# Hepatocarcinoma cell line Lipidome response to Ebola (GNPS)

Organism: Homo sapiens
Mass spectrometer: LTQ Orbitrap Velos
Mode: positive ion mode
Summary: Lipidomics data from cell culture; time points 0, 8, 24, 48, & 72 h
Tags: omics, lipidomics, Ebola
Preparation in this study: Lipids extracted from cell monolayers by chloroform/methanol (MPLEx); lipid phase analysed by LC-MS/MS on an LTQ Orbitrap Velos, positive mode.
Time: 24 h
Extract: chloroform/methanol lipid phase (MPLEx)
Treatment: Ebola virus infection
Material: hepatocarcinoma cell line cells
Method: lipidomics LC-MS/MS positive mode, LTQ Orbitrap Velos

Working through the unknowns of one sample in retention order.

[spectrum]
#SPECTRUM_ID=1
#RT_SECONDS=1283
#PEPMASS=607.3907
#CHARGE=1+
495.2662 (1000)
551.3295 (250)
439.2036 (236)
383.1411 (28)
C38H56O4P+; most likely C38H55O4P as [M+H]+. No structure assigned.
Possible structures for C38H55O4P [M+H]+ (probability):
- CC(C)(C)c1ccc(OP(=O)(Oc2ccc(C(C)(C)C)cc2C(C)(C)C)Oc2ccc(C(C)(C)C)cc2C(C)(C)C)cc1 (in silico), p=0.16
- (2-tert-butylphenyl) bis(2,4-ditert-butylphenyl) phosphate, CC(C)(C)c1ccc(OP(=O)(Oc2ccccc2C(C)(C)C)Oc2ccc(C(C)(C)C)cc2C(C)(C)C)c(C(C)(C)C)c1, p=0.04
- something else, p=0.80
Fragment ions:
- 551.3295 C34H48O4P+
- 495.2662 C30H40O4P+
- 439.2036 C26H32O4P+

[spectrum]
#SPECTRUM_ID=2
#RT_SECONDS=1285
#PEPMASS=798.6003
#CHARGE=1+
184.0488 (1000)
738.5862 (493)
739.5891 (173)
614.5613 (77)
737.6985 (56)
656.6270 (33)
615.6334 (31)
Ion formula probably C45H85NO8P+. A better scan would help confirm this.

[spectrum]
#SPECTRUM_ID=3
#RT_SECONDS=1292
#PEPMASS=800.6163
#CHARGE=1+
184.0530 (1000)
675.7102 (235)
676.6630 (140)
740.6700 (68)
Ion formula probably C45H87NO8P+. A better scan would help confirm this.
Fragment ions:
- 676.6630 C44H86NO3+
